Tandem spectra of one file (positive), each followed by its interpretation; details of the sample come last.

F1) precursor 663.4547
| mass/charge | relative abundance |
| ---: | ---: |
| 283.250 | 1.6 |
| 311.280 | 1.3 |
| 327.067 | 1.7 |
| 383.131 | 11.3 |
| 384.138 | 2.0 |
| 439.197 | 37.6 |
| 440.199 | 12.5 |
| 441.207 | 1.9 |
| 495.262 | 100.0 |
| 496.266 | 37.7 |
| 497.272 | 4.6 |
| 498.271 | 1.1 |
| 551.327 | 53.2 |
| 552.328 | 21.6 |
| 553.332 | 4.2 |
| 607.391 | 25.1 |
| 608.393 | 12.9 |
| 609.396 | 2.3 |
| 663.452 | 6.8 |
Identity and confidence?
Ion formula C42H64O4P+; adduct and structure open. A better scan would help confirm this. Eluted at 8.3 min.

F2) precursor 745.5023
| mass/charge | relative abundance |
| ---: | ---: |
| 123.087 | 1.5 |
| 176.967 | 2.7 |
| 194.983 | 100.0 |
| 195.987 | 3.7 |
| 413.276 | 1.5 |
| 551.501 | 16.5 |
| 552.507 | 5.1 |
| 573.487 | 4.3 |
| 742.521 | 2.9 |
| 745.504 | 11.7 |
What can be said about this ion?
Best ion formula, uncertain: C38H75NaO10P+. Eluted at 6.8 min.
Assigned peaks: 551.501: C33H68NaO4+ | 745.504: precursor

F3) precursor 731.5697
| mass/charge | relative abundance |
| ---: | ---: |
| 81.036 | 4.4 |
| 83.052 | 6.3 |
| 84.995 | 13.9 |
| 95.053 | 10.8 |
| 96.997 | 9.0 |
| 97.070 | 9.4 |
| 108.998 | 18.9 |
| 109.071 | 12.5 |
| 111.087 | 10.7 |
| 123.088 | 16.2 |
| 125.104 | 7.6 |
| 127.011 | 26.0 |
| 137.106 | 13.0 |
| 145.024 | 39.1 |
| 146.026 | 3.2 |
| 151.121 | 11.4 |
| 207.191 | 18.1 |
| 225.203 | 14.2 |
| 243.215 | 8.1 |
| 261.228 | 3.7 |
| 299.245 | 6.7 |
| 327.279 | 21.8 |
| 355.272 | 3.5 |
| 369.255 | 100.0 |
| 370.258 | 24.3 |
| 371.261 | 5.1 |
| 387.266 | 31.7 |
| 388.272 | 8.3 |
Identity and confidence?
Formula candidates: C40H80N2O7P+, score 0.08. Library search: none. Eluted at 7.5 min.

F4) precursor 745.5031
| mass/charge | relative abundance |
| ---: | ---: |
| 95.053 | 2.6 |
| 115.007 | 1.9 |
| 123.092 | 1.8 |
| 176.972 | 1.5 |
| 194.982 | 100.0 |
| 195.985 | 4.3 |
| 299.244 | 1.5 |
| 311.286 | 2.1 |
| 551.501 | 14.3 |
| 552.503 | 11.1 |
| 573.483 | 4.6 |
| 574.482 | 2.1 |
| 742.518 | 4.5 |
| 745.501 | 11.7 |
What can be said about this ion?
Best ion formula, uncertain: C38H75NaO10P+. Eluted at 6.8 min.
Assigned peaks: 551.501: C33H68NaO4+ | 745.501: precursor

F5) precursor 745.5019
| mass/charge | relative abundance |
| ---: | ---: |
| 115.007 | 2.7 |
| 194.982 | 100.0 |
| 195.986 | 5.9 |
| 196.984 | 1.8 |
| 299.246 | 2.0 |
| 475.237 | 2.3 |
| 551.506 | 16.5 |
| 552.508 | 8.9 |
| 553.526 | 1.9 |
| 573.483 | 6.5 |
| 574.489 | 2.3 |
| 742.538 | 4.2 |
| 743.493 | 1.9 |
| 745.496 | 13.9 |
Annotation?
Best ion formula, uncertain: C38H75NaO10P+. Eluted at 6.9 min.

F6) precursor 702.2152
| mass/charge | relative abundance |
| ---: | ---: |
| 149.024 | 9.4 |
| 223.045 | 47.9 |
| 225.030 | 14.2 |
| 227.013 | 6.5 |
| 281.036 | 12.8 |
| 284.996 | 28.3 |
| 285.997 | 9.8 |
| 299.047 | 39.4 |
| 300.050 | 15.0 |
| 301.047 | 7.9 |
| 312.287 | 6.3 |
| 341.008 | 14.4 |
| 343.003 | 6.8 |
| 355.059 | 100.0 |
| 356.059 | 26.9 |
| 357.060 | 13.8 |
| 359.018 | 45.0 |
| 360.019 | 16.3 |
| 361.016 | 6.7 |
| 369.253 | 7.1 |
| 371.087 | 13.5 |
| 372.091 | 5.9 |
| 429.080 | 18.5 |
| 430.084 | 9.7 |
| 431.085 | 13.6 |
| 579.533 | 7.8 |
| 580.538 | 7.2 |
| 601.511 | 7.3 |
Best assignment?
Formula candidates: C30H35F3N3O13+, score 0.87; C32H36N3O15+, score 0.13. If right, neutral C30H34F3N3O13, [M+H]+. Under C30H35F3N3O13+: peaks explained: 431.085 C21H14F3N2O5+, 357.060 C18H13O8+, 299.047 C12H9F2N2O5+, 284.996 C7H4F3N2O7+, 223.045 C7H11O8+. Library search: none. Eluted at 7.0 min.

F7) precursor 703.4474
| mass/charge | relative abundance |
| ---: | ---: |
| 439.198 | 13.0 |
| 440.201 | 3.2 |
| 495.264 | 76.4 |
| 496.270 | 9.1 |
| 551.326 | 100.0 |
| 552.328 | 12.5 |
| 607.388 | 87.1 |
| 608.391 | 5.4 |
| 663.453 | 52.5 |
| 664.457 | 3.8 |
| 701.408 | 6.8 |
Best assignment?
Best ion formula, uncertain: C42H65NaO5P+. Eluted at 8.5 min.
Assigned peaks: 495.264: C28H41NaO4P+ | 551.326: C32H49NaO4P+ | 607.388: C36H57NaO4P+ (C6H8O lost)

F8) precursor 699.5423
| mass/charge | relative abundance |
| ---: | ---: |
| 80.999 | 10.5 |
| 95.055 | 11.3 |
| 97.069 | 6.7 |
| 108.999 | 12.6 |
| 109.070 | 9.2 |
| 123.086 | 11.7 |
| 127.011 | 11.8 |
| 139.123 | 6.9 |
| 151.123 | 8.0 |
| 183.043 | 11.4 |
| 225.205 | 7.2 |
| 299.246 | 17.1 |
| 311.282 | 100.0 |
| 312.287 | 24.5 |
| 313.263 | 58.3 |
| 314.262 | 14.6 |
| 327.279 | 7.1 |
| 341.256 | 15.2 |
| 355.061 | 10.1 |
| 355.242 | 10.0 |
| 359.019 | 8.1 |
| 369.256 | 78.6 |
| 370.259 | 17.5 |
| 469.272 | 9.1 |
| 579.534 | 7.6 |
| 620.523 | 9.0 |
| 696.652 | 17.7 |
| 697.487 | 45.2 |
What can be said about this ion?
By mass alone: 151.123 C9H15N2+, 139.123 C8H15N2+. No formula scored well. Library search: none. Eluted at 7.4 min.

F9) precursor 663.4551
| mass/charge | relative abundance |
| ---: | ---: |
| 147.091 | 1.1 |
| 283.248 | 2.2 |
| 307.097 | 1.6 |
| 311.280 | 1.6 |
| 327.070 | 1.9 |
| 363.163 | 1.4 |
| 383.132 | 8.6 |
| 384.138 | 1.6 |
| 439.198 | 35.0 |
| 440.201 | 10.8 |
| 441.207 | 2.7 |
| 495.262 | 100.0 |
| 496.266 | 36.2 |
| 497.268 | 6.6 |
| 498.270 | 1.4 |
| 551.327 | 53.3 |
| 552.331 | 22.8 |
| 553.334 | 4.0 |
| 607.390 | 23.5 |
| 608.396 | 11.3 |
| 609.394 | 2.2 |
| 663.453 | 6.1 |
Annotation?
Ion formula C42H64O4P+; adduct and structure open. A better scan would help confirm this. Eluted at 8.3 min.

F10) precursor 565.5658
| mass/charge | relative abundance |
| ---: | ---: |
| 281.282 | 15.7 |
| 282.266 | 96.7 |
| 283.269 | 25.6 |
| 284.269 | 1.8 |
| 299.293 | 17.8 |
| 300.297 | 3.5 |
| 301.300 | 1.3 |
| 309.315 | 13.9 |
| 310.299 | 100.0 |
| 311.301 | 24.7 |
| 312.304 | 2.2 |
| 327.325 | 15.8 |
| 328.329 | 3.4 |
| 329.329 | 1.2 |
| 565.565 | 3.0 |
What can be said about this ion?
Formula candidates: C36H73N2O2+, score 0.18. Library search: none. Eluted at 7.2 min.

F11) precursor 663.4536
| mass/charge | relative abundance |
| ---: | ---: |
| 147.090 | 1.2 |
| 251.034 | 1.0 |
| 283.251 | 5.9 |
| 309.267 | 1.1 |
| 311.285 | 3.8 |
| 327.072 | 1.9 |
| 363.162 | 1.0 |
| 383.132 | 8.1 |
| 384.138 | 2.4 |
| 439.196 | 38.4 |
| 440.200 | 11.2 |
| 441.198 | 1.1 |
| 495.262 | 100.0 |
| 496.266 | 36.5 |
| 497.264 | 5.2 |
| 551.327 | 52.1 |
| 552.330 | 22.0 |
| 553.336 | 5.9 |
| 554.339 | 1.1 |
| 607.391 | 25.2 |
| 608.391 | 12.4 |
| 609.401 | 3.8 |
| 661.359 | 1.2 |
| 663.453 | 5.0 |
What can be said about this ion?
Ion formula C42H64O4P+; adduct and structure open. A better scan would help confirm this. Eluted at 8.3 min.

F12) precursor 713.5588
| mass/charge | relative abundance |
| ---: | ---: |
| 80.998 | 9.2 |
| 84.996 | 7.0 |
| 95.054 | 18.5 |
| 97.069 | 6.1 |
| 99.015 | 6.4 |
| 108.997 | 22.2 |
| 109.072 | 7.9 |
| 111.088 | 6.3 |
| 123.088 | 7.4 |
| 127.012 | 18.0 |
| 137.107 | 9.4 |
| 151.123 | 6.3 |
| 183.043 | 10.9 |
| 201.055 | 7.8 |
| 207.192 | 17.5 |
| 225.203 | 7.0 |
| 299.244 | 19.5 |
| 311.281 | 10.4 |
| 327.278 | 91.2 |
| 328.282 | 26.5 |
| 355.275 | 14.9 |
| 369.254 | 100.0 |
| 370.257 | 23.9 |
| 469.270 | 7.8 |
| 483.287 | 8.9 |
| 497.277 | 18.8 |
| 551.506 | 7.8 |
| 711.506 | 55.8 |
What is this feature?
By mass alone: 151.123 C9H15N2+, 137.107 C8H13N2+. No formula scored well. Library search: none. Eluted at 7.6 min.

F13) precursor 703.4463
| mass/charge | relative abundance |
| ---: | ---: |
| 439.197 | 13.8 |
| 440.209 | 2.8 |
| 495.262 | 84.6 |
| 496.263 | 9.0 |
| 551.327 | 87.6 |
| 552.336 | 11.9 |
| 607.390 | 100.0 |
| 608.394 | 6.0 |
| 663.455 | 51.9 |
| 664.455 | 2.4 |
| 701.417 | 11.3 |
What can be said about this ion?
Best ion formula, uncertain: C42H65NaO5P+. Eluted at 8.4 min.
Assigned peaks: 495.262: C28H41NaO4P+ | 663.455: C42H64O4P+ (HNaO lost)

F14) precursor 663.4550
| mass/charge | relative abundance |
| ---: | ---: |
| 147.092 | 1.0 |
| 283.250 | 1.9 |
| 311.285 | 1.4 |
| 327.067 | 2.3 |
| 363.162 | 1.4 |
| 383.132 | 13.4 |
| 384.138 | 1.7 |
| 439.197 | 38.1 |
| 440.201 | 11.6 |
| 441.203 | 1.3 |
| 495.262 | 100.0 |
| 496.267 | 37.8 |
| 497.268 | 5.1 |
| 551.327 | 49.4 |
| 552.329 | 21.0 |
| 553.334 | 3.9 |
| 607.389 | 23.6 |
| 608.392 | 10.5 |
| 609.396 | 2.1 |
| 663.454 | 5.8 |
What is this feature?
Ion formula C42H64O4P+; adduct and structure open. A better scan would help confirm this. Eluted at 8.3 min.

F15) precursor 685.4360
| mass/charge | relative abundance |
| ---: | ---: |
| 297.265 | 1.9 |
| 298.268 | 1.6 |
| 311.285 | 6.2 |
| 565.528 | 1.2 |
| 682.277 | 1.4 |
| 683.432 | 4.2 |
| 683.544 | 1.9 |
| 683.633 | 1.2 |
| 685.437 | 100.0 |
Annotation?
Ion formula C42H63NaO4P+; adduct and structure open. This ion alone may not settle the call. Eluted at 8.2 min.

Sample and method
Study organism: Skin microbe isolates
Instrument: impact HD
This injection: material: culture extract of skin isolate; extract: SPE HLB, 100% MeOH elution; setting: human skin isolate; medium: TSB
Title: Human Skin Microbiome Isolates
Repository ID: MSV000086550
